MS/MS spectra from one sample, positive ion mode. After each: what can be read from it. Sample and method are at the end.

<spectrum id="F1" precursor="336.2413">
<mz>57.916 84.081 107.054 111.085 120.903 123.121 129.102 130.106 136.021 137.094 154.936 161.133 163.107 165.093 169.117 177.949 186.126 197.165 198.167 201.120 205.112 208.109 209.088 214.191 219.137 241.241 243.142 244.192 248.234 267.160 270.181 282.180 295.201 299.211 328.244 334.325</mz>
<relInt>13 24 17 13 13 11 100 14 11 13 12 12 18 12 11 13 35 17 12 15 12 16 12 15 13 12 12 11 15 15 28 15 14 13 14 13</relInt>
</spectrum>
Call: Fragments with one fitting formula: 161.133 C12H17+, 84.081 C5H10N+. Commonly read as 84.081 (lysine or pipecolate immonium), though other structures fit. RT = 358 s

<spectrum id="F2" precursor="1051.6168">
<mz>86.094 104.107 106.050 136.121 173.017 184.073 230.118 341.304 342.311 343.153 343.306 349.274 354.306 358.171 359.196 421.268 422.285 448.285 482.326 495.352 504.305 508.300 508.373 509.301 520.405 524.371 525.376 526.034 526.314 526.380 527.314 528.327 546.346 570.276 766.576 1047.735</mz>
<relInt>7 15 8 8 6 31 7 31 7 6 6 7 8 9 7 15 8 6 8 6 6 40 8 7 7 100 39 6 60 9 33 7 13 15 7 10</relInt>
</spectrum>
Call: Ion formula probably C48H97N2O18P2+. Some main peaks are unassigned, so the spectrum may be mixed. RT = 442 s

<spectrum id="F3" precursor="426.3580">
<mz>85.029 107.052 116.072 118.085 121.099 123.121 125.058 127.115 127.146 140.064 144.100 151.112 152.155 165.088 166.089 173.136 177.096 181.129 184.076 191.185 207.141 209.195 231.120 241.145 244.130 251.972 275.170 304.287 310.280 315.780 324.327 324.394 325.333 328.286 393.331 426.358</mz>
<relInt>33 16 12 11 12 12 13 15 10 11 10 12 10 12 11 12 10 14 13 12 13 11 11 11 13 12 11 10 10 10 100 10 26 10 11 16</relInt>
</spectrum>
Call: Ion formula probably C25H48NO4+. Some main peaks are unassigned, so the spectrum may be mixed. RT = 453 s

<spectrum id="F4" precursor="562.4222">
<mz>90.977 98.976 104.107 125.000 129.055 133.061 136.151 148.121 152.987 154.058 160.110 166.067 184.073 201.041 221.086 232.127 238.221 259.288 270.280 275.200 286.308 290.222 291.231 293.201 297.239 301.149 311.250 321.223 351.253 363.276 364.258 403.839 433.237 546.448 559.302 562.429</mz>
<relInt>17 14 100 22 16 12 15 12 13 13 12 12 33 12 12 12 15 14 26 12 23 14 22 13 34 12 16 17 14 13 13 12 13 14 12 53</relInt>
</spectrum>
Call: Fragments with one fitting formula: 129.055 C6H9O3+, 104.107 C5H14NO+. Commonly read as 104.107 (choline), though other structures fit. RT = 472 s

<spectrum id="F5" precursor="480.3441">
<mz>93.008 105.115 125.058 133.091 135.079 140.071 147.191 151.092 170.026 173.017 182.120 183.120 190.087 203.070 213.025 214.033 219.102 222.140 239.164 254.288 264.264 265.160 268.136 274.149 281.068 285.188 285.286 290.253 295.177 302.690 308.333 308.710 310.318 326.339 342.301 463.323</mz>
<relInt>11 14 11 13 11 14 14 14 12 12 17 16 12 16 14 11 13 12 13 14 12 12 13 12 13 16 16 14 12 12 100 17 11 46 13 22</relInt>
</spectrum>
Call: Ion formula probably C24H51NO6P+. A better scan would help confirm this. RT = 477 s

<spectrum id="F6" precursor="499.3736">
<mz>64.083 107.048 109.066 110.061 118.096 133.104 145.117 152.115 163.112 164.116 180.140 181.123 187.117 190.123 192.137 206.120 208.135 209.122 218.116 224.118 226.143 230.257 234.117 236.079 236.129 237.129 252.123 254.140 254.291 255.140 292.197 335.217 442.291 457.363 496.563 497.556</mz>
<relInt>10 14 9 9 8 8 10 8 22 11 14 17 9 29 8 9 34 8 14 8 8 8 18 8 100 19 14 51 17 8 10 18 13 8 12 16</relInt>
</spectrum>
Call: Fragments with one fitting formula: 163.112 C11H15O+, 110.061 C6H8NO+. RT = 532 s

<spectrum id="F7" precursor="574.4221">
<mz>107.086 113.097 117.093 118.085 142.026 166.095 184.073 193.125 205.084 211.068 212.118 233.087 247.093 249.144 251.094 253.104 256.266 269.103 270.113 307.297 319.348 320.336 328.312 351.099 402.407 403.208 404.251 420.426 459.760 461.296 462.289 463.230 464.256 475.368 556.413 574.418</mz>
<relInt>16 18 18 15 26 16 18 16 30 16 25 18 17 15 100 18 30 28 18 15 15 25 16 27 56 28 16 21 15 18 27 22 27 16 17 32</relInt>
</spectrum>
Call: Mass differences fit H2O to 556.413. Fragments with one fitting formula: 113.097 C7H13O+, 107.086 C8H11+. Formula candidates: C33H56N3O5+ (58% of fragment height). RT = 566 s

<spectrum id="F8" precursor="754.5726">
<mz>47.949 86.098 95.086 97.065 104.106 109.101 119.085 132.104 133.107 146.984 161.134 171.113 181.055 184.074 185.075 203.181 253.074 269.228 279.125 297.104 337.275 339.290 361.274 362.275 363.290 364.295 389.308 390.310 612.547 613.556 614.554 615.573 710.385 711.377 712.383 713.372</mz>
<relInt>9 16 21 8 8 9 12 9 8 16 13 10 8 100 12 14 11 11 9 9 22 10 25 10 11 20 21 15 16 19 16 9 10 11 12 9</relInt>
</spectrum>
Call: Ion formula probably C43H81NO7P+. Estimated probability 0.57. RT = 643 s.
Annotated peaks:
615.573 C41H75O3+
613.556 C41H73O3+
612.547 C37H75NO3P+
390.310 C21H45NO3P+
389.308 C28H39N+•
364.295 C19H43NO3P+
363.290 C23H39O3+
361.274 C23H37O3+
339.290 C21H39O3+
337.275 C21H37O3+
269.228 C20H29+
146.984 C4H4O4P+
119.085 C9H11+
109.101 C8H13+
104.106 C5H14NO+
97.065 C6H9O+
95.086 C7H11+

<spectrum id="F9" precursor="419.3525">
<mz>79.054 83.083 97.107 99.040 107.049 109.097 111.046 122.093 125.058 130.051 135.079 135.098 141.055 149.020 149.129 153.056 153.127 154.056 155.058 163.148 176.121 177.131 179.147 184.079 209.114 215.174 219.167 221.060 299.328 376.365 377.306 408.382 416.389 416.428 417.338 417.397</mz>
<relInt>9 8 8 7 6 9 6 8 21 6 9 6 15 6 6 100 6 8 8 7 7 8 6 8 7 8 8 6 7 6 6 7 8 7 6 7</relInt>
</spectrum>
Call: Composition C27H47O3+; not identified further. RT = 651 s

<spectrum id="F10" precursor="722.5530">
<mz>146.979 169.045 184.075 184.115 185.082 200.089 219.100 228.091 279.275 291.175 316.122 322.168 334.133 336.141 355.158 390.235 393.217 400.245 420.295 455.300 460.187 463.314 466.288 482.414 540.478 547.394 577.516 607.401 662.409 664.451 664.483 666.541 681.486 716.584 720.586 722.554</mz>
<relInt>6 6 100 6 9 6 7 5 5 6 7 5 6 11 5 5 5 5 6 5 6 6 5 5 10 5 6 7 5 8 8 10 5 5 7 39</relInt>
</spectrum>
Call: Formula candidates: C37H76N3O10+ (83% of fragment height). RT = 673 s

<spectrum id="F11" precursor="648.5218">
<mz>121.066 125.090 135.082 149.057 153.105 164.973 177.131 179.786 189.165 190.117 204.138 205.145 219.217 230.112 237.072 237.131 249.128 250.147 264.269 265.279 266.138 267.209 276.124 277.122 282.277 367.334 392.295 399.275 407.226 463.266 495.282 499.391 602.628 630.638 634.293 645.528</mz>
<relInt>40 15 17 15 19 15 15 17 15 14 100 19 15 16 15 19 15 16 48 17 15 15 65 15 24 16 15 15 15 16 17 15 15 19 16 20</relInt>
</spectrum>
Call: Fragments with one fitting formula: 121.066 C8H9O+. RT = 721 s

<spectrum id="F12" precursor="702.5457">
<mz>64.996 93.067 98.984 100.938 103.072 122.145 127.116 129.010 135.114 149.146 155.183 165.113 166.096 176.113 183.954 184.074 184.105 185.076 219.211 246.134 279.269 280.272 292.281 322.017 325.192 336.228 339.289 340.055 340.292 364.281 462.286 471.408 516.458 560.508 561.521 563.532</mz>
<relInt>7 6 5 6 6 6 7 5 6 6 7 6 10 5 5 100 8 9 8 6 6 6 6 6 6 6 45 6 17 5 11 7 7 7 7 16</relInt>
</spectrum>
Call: Ion formula probably C39H77NO7P+. Estimated probability 0.57. RT = 787 s.
Annotated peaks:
561.521 C37H69O3+
339.289 C21H39O3+
336.228 C16H35NO4P+
325.192 C18H30O3P+
279.269 C19H35O+
219.211 C16H27+
98.984 H4O4P+

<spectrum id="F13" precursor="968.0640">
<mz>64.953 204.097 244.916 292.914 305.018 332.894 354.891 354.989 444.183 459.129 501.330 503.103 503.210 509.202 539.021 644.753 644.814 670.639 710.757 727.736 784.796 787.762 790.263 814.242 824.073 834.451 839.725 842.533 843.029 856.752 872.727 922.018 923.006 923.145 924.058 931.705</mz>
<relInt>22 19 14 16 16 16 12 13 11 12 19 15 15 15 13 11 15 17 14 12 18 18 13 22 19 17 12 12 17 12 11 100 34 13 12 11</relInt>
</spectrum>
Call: Mass differences fit C2H7N to 923.006, C2H6O to 922.018. RT = 824 s

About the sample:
Study organism: Pseudomonas aeruginosa group
MS platform: maXis
Run details: health: cystic fibrosis; material: sputum (uncultured)
Project: WinCF pH Experiments
MassIVE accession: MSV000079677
